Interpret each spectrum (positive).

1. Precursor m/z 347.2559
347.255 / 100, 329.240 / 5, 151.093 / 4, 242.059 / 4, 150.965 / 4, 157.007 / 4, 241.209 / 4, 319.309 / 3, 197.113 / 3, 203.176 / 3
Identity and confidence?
Ion formula C20H36NaO3+; adduct and structure open. This ion alone may not settle the call. tR 323 s.

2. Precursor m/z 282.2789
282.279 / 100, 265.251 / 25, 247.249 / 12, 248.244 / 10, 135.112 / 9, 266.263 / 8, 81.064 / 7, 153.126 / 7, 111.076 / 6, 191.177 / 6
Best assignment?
Precursor loses NH3 to 265.251. Ion formula probably C18H36NO+. tR 314 s.

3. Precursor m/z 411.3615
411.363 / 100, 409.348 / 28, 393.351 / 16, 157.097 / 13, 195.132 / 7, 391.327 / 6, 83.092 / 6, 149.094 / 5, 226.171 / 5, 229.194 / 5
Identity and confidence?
Precursor loses H2O to 393.351. Ion formula probably C29H47O+. tR 317 s.

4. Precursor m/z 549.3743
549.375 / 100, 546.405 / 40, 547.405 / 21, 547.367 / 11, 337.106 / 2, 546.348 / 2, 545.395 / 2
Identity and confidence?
Ion formula probably C32H53O7+. A better scan would help confirm this. tR 315 s.

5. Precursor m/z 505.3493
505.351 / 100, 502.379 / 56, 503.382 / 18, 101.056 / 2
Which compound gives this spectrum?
Ion formula probably C28H50NaO6+. This ion alone may not settle the call. tR 315 s.

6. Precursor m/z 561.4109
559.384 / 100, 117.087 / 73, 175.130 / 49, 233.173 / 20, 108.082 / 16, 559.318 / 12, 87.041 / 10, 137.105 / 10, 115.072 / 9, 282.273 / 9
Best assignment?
Ion formula probably C34H57O6+. A better scan would help confirm this. Much of the strong signal is not assigned to this ion. tR 317 s.

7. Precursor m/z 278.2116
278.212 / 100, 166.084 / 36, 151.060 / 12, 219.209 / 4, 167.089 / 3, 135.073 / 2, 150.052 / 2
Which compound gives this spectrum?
Ion formula probably C17H28NO2+. A better scan would help confirm this. tR 313 s.

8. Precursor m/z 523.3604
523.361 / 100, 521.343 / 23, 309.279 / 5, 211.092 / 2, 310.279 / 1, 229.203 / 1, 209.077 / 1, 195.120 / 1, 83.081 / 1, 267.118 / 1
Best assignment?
Ion formula probably C28H52NaO7+. A better scan would help confirm this. tR 331 s.

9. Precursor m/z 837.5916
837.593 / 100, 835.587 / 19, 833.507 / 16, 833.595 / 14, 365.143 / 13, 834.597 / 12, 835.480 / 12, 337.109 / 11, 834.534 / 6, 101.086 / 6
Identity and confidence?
Ion formula probably C42H86NaO14+. This ion alone may not settle the call. tR 336 s.

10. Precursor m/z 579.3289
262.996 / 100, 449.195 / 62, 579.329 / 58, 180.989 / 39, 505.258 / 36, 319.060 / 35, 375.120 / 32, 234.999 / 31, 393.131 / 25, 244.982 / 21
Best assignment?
Ion formula probably C28H52O10P+. Confidence 0.67. tR 320 s.

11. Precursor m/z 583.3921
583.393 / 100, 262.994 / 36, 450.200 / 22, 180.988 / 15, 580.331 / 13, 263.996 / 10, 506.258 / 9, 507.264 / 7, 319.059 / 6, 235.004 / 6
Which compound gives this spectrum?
Ion formula probably C34H56NaO6+. This ion alone may not settle the call. tR 318 s.

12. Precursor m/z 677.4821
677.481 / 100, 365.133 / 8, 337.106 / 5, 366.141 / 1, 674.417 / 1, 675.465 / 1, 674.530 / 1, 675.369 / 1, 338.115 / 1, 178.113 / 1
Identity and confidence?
Ion formula probably C34H70NaO11+. This ion alone may not settle the call. tR 308 s.

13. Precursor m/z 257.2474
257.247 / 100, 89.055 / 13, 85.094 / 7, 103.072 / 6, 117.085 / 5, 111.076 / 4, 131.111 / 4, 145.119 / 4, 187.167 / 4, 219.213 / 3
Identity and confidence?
Ion formula probably C16H33O2+. tR 327 s.

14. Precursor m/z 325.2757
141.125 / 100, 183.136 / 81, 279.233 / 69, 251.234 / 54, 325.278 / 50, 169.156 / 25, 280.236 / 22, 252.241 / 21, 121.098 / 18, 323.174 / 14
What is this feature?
Precursor loses C2H6O to 279.233. Ion C20H37O3+, likely [M+H]+ of C20H36O3; structure open. Confidence 0.85. tR 323 s.

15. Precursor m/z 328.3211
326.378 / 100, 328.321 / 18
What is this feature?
Ion formula probably C20H42NO2+. Much of the strong signal is not assigned to this ion. tR 335 s.

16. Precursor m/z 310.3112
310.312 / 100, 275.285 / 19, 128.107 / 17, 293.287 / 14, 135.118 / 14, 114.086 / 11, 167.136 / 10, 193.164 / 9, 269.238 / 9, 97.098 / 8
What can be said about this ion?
Ion formula C20H40NO+; adduct and structure open. A better scan would help confirm this. tR 335 s.

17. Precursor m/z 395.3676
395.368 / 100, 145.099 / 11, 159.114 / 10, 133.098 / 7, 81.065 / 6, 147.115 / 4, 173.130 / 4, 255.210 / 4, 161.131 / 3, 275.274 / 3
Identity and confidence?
Ion formula probably C29H47+. A better scan would help confirm this. Confidence 0.84. tR 309 s.

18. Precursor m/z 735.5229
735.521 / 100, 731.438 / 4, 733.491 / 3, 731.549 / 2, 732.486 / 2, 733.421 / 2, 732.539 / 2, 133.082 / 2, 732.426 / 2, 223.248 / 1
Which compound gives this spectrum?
Ion formula probably C37H76NaO12+. This ion alone may not settle the call. tR 326 s.

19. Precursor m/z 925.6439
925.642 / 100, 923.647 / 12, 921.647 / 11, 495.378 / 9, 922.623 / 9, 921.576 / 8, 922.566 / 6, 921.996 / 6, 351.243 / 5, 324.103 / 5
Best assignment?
Ion formula probably C46H94NaO16+. This ion alone may not settle the call. tR 334 s.

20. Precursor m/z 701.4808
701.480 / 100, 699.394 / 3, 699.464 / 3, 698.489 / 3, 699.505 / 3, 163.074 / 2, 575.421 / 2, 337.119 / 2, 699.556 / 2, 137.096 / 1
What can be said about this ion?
Ion formula probably C36H70NaO11+. A better scan would help confirm this. tR 330 s.

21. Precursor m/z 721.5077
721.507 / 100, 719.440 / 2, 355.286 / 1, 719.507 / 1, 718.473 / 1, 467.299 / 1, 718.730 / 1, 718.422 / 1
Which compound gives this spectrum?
Ion formula probably C36H74NaO12+. This ion alone may not settle the call. tR 308 s.

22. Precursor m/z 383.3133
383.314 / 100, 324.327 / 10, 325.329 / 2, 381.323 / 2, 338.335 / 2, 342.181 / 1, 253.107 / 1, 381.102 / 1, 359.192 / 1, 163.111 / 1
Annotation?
Ion formula probably C21H44NaO4+. This ion alone may not settle the call. tR 332 s.

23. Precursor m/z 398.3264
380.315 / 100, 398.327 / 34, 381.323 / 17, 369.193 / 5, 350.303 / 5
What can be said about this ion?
Precursor loses H2O to 380.315. Ion formula probably C23H44NO4+. A better scan would help confirm this. Confidence 0.80. tR 327 s.

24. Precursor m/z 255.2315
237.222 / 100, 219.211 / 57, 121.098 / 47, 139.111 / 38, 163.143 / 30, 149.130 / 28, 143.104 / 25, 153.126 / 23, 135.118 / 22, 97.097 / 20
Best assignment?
Precursor loses H2O to 237.222, 2 H2O to 219.211. Ion formula C16H31O2+; adduct and structure open. Much of the strong signal is not assigned to this ion. tR 312 s.

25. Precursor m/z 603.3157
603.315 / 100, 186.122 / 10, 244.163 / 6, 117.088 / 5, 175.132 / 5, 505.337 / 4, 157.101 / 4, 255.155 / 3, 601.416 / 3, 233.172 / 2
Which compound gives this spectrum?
Precursor loses H3PO4 to 505.337. Small ions: 157.101 C12H13+. tR 327 s.

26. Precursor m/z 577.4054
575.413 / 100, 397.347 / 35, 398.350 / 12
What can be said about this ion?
Ion formula probably C34H57O7+. A better scan would help confirm this. Much of the strong signal is not assigned to this ion. tR 307 s.

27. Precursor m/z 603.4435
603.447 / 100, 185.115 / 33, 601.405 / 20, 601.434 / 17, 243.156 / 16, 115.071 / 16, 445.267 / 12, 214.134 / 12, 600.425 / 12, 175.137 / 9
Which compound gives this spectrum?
Ion formula C31H64NaO9+; adduct and structure open. This ion alone may not settle the call. tR 330 s.

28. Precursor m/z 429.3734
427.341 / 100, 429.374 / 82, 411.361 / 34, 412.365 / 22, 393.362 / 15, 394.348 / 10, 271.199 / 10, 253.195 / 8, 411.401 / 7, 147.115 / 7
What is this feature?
Precursor loses H2O to 411.361. Ion formula probably C29H49O2+. tR 330 s.

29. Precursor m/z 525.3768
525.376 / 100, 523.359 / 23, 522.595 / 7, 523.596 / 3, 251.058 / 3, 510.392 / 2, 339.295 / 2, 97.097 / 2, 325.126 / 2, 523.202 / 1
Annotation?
Ion formula probably C28H54NaO7+. A better scan would help confirm this. tR 332 s.

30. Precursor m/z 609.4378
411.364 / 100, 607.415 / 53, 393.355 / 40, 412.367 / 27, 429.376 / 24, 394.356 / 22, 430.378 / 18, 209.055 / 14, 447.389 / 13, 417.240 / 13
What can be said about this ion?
Precursor loses C6H12O6 to 429.376. Ion formula probably C35H61O8+. A better scan would help confirm this. tR 324 s.

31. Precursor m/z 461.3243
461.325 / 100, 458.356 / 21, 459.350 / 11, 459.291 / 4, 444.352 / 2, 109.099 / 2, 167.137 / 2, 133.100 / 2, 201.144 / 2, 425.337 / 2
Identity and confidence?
Ion formula probably C28H45O5+. A better scan would help confirm this. tR 316 s.

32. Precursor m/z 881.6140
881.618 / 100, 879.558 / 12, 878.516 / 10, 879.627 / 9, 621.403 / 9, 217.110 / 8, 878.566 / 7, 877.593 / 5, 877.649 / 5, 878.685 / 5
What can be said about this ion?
Ion formula probably C44H90NaO15+. This ion alone may not settle the call. tR 335 s.

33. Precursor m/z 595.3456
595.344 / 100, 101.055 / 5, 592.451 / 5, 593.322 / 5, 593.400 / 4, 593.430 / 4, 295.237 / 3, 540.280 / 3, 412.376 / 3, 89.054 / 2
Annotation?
Ion formula probably C30H52NaO10+. This ion alone may not settle the call. tR 337 s.

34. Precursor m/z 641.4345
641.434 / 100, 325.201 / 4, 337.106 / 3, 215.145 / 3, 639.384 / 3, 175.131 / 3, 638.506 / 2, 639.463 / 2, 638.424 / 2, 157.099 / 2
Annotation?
Unknown. tR 334 s.

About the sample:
Source: Homo sapiens
Acquired on: maXis
Clinical group: healthy
Material: skin
Dataset: DrugMetabolism
Keywords: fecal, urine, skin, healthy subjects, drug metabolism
